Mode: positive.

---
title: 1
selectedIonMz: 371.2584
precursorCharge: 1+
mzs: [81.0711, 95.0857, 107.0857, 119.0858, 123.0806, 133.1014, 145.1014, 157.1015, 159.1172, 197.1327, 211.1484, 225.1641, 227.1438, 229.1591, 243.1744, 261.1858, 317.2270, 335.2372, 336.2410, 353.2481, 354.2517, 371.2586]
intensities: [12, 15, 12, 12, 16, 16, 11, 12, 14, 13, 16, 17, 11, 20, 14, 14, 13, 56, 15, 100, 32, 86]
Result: Neutral losses: H2O to 353.2481, 2 H2O to 335.2372, 3 H2O to 317.2270. C24H35O3+; most likely C24H38O5 as [M+H-2H2O]+. No structure assigned. Class: Steroids and steroid derivatives. Retention time: 241 s.
Structure candidates for C24H38O5 [M+H-2H2O]+, most likely first: CC(CCC(=O)O)C1CCC2C3C(=CC(O)C12C)C1(C)CCC(O)CC1CC3O 12% | CC(CCC(=O)O)C1CCC2C3C(=O)C(O)C4CC(O)CCC4(C)C3CCC12C 10% | CC(CCC(=O)O)C1CCC2C3C(O)C=C4CC(O)CCC4(C)C3C(O)CC12C 3% | not listed 75%

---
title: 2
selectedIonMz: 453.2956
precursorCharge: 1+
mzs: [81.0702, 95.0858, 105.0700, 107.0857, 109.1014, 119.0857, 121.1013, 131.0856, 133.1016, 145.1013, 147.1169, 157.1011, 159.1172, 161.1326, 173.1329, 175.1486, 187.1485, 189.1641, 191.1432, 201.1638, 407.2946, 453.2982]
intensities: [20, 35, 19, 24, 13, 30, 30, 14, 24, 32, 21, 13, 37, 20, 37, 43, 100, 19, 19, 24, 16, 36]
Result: By mass alone: 173.1329 C13H17+, 159.1172 C12H15+, 145.1013 C11H13+, 121.1013 C9H13+, 95.0858 C7H11+. Formula candidates: C24H41N2O6+ 0.29; C22H46O7P+ 0.08. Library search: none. Retention time: 242 s.

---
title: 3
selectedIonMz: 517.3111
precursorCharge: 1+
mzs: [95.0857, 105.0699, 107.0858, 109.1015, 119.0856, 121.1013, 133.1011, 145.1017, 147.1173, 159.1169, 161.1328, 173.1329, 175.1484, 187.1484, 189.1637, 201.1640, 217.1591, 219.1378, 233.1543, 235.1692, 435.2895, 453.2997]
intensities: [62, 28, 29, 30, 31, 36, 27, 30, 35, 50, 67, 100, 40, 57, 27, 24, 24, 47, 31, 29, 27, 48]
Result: By mass alone: 173.1329 C13H17+, 161.1328 C12H17+, 159.1169 C12H15+, 121.1013 C9H13+, 95.0857 C7H11+. Formula candidates: C28H46NaO7+ 0.08. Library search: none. Retention time: 247 s.

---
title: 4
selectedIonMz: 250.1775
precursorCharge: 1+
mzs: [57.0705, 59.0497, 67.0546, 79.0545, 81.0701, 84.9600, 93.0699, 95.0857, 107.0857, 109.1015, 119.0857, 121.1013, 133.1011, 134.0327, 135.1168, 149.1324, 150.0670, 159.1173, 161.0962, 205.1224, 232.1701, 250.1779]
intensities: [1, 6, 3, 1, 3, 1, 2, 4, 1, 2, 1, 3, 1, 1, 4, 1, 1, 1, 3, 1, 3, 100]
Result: Tentatively 13-aminotridec-8-enoic acid, NCCCCC=CCCCCCCC(=O)O or a related isomer (C13H25NO2, [M+Na]+). Class: Fatty Acyls. Another ion of the same compound would help confirm this. Retention time: 247 s.

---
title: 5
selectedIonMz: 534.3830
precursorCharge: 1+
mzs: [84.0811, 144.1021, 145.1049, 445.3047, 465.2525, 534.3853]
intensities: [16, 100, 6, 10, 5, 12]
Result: By mass alone: 84.0811 C5H10N+. Possible markers: 84.0811 (lysine or pipecolate immonium). Formula candidates: C28H56NO6S+ 0.48. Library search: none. Retention time: 247 s.

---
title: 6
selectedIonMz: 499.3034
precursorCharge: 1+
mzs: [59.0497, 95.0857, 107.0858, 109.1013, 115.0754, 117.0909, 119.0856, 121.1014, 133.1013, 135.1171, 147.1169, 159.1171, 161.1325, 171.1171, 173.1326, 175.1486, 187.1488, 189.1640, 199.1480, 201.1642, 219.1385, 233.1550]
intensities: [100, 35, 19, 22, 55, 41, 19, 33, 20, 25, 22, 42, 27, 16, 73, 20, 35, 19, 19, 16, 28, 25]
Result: Tentative composition C28H44NaO6+. The call may need more than this one scan. Retention time: 247 s.

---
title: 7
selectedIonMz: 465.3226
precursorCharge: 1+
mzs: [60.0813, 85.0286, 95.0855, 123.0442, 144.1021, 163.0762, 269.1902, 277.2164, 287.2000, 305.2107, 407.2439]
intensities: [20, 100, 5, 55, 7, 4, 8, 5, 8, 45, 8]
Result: Tentative composition C27H45O6+. Retention time: 248 s.
Structure candidates for C27H44O6 [M+H]+, most likely first: atroviolacegenin, CC1C2C(CC3C4CC(O)C5CC(O)C(O)CC5(C)C4CCC32C)OC12CCC(CO)CO2 11% | not listed 89%

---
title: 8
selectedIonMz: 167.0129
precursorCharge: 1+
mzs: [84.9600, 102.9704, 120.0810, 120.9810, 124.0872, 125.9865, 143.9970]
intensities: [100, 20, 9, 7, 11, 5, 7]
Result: Reads as calcium adduct ion (CaC5H7N2O2+). Retention time: 248 s.

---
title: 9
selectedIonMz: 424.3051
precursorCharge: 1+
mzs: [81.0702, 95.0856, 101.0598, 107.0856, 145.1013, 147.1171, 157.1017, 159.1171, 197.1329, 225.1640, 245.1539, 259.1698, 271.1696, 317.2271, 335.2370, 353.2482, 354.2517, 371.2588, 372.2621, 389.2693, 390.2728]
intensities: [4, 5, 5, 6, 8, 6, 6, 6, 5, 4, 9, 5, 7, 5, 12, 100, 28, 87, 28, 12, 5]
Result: Neutral losses: H2O + NH3 to 389.2693. Fragments: 389.2693 C24H37O4+, 371.2588 C24H35O3+, 353.2482 C24H33O2+, 335.2370 C24H31O+. Likely 3-Dehydrocholic acid, CC(CCC(=O)O)C1CCC2C3C(O)CC4CC(=O)CCC4(C)C3CC(O)C12C or a close isomer (C24H38O5, [M+NH4]+). Class: Steroids and steroid derivatives. Retention time: 249 s.
Structure candidates for C24H38O5 [M+NH4]+, most likely first: 3-Dehydrocholic acid, CC(CCC(=O)O)C1CCC2C3C(O)CC4CC(=O)CCC4(C)C3CC(O)C12C 19% | not listed 81%

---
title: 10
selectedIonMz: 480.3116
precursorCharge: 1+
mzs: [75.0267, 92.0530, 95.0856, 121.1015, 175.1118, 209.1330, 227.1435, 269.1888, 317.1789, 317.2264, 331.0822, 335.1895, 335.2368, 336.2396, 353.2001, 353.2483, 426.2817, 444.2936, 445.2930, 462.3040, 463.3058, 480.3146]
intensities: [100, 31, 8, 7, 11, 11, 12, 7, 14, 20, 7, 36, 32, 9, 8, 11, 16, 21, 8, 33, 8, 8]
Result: Neutral losses: 3 H2O to 426.2817. Tentatively CSCCNC(=O)CCC(C)C1CCC2C3C(=O)CC4CC(O)CCC4(C)C3CC(O)C12C or a related isomer (C27H45NO4S, [M+H]+). Retention time: 250 s.
Structure candidates for C27H45NO4S [M+H]+, most likely first: CSCCNC(=O)CCC(C)C1CCC2C3C(=O)CC4CC(O)CCC4(C)C3CC(O)C12C 32% | not listed 68%

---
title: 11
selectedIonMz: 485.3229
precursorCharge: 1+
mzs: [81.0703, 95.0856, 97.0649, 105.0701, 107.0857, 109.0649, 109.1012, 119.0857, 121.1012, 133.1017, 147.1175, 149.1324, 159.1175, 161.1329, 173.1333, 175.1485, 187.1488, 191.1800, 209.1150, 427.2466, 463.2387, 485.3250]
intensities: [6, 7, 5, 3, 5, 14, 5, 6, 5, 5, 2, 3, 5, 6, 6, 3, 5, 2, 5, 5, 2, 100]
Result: Tentative composition C30H45O5+. Retention time: 251 s.

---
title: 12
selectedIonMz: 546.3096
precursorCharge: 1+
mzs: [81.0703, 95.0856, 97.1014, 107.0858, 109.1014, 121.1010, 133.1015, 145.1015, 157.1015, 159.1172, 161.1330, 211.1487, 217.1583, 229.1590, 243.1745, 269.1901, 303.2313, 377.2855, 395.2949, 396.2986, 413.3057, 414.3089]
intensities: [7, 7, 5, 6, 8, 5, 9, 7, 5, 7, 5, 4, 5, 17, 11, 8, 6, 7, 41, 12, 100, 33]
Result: Assigned ions: 243.1745 C17H23O+, 229.1590 C16H21O+. Tentative composition C27H48NO8S+. Retention time: 252 s.

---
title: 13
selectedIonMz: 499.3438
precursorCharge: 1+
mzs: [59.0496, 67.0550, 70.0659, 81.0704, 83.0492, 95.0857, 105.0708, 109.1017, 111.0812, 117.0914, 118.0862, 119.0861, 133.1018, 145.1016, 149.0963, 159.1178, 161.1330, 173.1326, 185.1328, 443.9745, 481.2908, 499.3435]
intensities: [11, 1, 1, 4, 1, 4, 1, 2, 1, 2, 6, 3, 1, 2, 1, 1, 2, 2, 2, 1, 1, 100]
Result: By mass alone: 119.0861 C9H11+, 118.0862 C5H12NO2+, 95.0857 C7H11+, 81.0704 C6H9+, 59.0496 C3H7O+. No confident formula. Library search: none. Retention time: 253 s.

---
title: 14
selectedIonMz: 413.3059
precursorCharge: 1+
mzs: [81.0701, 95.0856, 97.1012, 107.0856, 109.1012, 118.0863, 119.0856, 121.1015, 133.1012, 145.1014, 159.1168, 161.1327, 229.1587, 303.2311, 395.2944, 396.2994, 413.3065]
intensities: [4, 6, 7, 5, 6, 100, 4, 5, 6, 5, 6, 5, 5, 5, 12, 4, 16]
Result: Neutral losses: H2O to 395.2944. Fragments: 395.2944 C27H39O2+, 159.1168 C12H15+, 133.1012 C10H13+, 109.1012 C8H13+, 97.1012 C7H13+, 95.0856 C7H11+. Composition C27H41O3+; not identified further. Much of the strong signal is not assigned to this ion. Retention time: 254 s.

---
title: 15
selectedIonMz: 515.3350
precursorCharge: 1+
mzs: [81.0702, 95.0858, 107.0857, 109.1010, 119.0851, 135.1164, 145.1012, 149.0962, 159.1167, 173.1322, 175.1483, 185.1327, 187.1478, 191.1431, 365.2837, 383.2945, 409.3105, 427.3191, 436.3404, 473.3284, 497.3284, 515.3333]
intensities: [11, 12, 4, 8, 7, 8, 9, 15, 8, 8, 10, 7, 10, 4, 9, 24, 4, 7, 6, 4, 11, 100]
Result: Neutral losses: C5H8O4 to 383.2945. Tentative composition C29H48NaO6+. The call may need more than this one scan. Retention time: 254 s.

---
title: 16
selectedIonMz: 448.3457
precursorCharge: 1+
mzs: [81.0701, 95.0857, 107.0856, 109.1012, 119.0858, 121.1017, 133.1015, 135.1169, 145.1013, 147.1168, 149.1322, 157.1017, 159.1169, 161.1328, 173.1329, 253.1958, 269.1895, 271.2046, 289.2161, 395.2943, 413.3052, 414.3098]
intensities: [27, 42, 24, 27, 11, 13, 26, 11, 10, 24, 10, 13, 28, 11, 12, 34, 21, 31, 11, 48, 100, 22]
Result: Tentatively CC(CCCC(C)C1CCC2C3C(O)CC4=CC(=O)CCC4(C)C3CCC12C)C(=O)O or a related isomer (C27H42O4, [M+NH4]+). Class: Steroids and steroid derivatives. Retention time: 255 s.
Structure candidates for C27H42O4 [M+NH4]+, most likely first: CC(CCCC(C)C1CCC2C3C(O)CC4=CC(=O)CCC4(C)C3CCC12C)C(=O)O 27% | not listed 73%

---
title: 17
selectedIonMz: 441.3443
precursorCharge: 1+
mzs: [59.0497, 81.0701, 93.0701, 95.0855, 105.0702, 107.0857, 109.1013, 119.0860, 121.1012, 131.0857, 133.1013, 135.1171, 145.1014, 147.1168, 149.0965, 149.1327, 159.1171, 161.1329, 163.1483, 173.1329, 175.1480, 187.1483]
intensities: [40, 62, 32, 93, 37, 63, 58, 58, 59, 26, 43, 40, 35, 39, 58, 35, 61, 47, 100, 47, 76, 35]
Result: By mass alone: 163.1483 C12H19+, 159.1171 C12H15+, 107.0857 C8H11+, 95.0855 C7H11+, 81.0701 C6H9+. Formula candidates: C23H45N4O4+ 0.19. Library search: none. Retention time: 255 s.

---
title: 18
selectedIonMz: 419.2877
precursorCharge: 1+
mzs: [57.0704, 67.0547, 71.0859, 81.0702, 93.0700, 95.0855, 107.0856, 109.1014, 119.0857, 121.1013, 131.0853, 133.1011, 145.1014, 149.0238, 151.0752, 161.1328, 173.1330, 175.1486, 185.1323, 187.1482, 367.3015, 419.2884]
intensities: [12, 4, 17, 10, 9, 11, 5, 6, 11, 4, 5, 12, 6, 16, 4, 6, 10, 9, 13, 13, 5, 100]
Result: Tentative composition C22H40N2NaO4+. Another ion of the same compound would help confirm this. Retention time: 255 s.

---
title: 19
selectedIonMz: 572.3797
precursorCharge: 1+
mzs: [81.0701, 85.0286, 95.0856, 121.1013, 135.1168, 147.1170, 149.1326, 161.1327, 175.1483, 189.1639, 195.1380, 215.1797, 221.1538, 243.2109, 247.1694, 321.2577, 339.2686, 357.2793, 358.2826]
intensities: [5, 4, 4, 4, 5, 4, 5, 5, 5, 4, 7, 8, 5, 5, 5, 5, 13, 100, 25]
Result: Composition C30H54NO9+; not identified further. Much of the strong signal is not assigned to this ion. Retention time: 256 s.

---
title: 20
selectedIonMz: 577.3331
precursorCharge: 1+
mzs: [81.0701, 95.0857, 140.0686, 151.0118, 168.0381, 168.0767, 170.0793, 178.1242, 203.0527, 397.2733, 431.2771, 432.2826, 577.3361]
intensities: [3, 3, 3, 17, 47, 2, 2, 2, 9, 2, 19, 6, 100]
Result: Neutral losses: C6H10O4 to 431.2771. C30H50NaO9+; most likely C30H50O9 as [M+Na]+. No structure assigned. Retention time: 257 s.

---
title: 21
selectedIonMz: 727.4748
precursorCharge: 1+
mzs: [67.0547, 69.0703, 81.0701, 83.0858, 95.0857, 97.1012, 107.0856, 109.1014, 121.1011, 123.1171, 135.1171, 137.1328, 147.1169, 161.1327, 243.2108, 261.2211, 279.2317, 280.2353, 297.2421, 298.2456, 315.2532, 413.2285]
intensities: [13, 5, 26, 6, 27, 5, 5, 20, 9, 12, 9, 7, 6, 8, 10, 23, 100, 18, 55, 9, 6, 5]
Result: By mass alone: 123.1171 C9H15+, 109.1014 C8H13+, 95.0857 C7H11+, 81.0701 C6H9+, 67.0547 C5H7+. No confident formula. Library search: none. Retention time: 258 s.

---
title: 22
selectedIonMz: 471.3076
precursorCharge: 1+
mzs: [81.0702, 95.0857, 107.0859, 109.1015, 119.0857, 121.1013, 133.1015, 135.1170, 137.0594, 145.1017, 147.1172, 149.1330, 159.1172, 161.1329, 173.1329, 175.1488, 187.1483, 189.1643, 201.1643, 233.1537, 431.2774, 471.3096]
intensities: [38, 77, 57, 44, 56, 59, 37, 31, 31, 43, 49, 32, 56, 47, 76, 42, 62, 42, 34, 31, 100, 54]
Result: Fragment formulas: 431.2774 C26H39O5+, 187.1483 C14H19+, 173.1329 C13H17+, 121.1013 C9H13+, 107.0859 C8H11+, 95.0857 C7H11+. C29H43O5+; most likely C29H42O5 as [M+H]+. No structure assigned. Retention time: 260 s.

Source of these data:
Sample origin: Mus musculus
MS platform: QExactive
Preparation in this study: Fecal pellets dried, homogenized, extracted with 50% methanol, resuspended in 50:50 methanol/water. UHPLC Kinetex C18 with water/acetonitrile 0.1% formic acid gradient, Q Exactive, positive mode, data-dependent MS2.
Material: feces
Strain: DBA/2J
Time: 2 weeks
Dataset: Mouse Paroxetine administration
Tags: fecal metabolome, paroxetine, mouse
